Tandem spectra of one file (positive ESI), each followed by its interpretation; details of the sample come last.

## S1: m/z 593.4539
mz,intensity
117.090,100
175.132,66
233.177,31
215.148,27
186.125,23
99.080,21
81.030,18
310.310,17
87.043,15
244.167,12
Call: Tentative composition C34H66KO5+. Another ion of the same compound would help confirm this. Retention time: 9.3 min.
Annotated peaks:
175.132 = C9H19O3+
117.090 = C6H13O2+
99.080 = C6H11O+
87.043 = C4H7O2+

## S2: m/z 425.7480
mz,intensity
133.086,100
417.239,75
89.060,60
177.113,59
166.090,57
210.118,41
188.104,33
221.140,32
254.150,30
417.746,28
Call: Small ions: 133.086 C6H13O3+, 89.060 C4H9O2+. Retention time: 3.3 min.

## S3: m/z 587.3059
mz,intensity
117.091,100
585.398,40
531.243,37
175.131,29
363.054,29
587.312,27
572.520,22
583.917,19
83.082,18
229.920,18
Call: Neutral losses: C4H8 to 531.243. Retention time: 9.0 min.

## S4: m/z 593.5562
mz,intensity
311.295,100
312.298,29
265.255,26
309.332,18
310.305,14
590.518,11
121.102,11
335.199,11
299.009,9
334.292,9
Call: Small ions: 121.102 C9H13+. Retention time: 9.8 min.

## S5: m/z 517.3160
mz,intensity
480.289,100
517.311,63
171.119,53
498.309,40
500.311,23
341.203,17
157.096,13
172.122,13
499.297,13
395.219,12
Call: No annotation. Retention time: 4.7 min.

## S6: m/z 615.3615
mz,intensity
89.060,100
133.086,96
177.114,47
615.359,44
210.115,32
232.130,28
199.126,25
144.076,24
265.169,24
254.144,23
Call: Small ions: 144.076 C5H10N3O2+, 133.086 C6H13O3+, 89.060 C4H9O2+. Retention time: 3.6 min.

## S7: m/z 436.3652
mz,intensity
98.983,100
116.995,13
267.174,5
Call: Tentative composition C24H52O4P+. What was isolated is the M+1 isotope of that ion. Retention time: 10.2 min.

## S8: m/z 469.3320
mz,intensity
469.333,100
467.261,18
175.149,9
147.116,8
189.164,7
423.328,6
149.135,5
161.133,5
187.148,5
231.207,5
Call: Tentative composition C30H45O4+. Retention time: 6.5 min.

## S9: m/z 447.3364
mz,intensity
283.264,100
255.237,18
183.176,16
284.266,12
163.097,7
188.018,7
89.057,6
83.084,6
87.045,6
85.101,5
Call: Small ions: 87.045 C4H7O2+, 85.101 C6H13+, 83.084 C6H11+. Retention time: 7.5 min.

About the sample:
Organism: Homo sapiens
Acquired on: maXis impact HD
Material: stool (fecal swab)
Extract: 90% ethanol-water
Method: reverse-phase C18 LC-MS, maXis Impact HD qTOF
Dataset: American Gut Phase 1 - Metabolomics
